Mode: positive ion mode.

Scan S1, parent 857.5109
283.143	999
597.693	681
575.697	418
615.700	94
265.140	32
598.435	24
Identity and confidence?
Tentative composition C43H79NaO13P+. This scan alone may not settle the call. Some main peaks are unassigned, so the spectrum may be mixed. Elutes at 46.9 min.

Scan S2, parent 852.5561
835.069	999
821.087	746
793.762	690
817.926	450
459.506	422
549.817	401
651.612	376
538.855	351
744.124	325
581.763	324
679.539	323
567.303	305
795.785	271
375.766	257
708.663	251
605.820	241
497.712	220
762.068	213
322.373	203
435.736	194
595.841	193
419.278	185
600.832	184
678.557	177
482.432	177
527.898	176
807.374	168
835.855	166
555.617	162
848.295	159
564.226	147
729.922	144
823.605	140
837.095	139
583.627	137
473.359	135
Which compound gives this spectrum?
Tentative composition C43H83NO13P+. This ion alone may not settle the call. Some main peaks are unassigned, so the spectrum may be mixed. Elutes at 47.1 min.

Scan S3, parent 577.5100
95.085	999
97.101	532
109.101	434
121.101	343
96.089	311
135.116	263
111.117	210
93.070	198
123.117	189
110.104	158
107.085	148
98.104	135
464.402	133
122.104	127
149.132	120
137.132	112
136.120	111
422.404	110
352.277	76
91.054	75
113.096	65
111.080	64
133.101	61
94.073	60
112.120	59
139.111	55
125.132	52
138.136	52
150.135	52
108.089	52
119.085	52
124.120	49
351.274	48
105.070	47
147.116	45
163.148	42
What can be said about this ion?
By mass alone: 135.116 C10H15+, 123.117 C9H15+, 121.101 C9H13+, 111.117 C8H15+, 109.101 C8H13+, 97.101 C7H13+, 95.085 C7H11+, 93.070 C7H9+. Elutes at 47.1 min.

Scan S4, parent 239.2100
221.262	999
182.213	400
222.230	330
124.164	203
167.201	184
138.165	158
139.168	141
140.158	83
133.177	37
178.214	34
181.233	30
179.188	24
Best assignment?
Tentative composition C14H27N2O+. This scan alone may not settle the call. Some main peaks are unassigned, so the spectrum may be mixed. Elutes at 47.2 min.

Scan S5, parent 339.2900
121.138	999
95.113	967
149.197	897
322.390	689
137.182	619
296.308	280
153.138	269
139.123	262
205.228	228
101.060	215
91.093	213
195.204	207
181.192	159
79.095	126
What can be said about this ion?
By mass alone: 139.123 C8H15N2+, 101.060 C5H9O2+. Elutes at 47.2 min.

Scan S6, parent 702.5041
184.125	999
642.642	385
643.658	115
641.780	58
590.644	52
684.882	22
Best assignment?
Tentative composition C38H73NO8P+. This scan alone may not settle the call. Estimated probability 0.72. Elutes at 47.3 min.

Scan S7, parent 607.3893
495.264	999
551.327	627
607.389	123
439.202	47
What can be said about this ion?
Peaks explained: 551.327 C34H48O4P+, 495.264 C30H40O4P+, 439.202 C26H32O4P+. Tentative composition C38H56O4P+. Estimated probability 0.70. Elutes at 47.4 min.
Chance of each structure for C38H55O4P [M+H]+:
CC(C)(C)c1ccc(OP(=O)(Oc2ccc(C(C)(C)C)cc2C(C)(C)C)Oc2ccc(C(C)(C)C)cc2C(C)(C)C)cc1 (in silico) (0.14)
none of these (0.86)

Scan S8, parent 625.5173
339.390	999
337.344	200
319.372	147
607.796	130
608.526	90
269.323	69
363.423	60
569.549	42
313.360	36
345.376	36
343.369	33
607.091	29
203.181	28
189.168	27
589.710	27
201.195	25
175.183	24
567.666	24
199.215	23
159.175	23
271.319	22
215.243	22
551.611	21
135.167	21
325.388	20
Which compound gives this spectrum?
The ion is C41H69O4+. This scan alone may not settle the call. Some main peaks are unassigned, so the spectrum may be mixed. Elutes at 47.4 min.

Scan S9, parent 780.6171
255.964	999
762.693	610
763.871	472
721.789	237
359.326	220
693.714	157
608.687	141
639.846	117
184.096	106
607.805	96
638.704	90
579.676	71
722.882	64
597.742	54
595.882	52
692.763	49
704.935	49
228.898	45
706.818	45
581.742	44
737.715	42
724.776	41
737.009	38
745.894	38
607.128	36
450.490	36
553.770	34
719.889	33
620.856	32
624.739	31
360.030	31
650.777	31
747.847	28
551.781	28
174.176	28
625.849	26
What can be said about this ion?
The ion is C42H86NO11+. This scan alone may not settle the call. Some main peaks are unassigned, so the spectrum may be mixed. Elutes at 47.4 min.

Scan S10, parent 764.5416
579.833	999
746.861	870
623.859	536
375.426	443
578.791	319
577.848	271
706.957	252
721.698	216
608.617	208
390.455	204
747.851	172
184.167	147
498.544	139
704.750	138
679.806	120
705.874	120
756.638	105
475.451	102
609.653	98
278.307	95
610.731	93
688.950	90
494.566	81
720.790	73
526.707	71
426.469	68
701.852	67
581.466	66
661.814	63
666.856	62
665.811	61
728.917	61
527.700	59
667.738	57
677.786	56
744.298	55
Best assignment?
Tentative composition C40H79NO10P+. This scan alone may not settle the call. Some main peaks are unassigned, so the spectrum may be mixed. Elutes at 47.5 min.

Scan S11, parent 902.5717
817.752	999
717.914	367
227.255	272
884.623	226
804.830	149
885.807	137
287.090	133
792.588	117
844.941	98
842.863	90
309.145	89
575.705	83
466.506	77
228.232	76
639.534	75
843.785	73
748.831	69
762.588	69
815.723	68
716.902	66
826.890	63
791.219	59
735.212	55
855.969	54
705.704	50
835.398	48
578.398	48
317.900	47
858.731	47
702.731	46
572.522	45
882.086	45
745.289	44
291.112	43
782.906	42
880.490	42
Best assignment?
Peaks explained: 639.534 C42H71O4+, 309.145 C13H26O6P+, 228.232 C14H30NO+. Tentative composition C47H85NO13P+. Elutes at 47.5 min.

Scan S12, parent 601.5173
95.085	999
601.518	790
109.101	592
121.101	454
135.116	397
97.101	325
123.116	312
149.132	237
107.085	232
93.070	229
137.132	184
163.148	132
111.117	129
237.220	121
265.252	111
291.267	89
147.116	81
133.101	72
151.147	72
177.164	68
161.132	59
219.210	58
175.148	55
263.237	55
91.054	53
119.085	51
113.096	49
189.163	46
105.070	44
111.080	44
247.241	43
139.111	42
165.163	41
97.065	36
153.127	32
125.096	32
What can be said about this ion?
Main product ions: 121.101 C9H13+, 109.101 C8H13+, 95.085 C7H11+. Ion C39H69O4+, likely [M+H-H2O]+ of C39H70O5; structure open. Estimated probability 0.83. Elutes at 47.5 min.

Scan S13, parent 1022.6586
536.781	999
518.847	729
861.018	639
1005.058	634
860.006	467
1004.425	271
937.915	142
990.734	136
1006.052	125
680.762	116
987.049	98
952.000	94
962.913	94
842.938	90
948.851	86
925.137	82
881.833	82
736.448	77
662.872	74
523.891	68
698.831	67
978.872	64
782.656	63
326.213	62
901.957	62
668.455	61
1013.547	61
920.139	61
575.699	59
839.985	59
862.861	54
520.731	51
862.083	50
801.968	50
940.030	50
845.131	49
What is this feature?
Tentative composition C52H96NO18+. This scan alone may not settle the call. Elutes at 47.5 min.

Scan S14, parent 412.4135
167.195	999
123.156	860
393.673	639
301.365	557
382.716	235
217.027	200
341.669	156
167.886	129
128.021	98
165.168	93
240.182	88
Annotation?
Tentative composition C26H54NO2+. Some main peaks are unassigned, so the spectrum may be mixed. Elutes at 47.6 min.

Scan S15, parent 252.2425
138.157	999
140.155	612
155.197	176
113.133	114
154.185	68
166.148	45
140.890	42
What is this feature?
The ion is C15H30N3+. This scan alone may not settle the call. Some main peaks are unassigned, so the spectrum may be mixed. Elutes at 47.6 min.

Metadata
Organism: Homo sapiens
MS platform: LTQ Orbitrap Velos
Preparation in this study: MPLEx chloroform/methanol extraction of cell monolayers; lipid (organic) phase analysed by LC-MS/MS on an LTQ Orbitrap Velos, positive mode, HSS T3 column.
Time: 36 h
Material: primary human airway epithelial cells
Method: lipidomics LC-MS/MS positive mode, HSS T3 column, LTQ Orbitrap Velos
Treatment: icMERS-CoV infection
Project: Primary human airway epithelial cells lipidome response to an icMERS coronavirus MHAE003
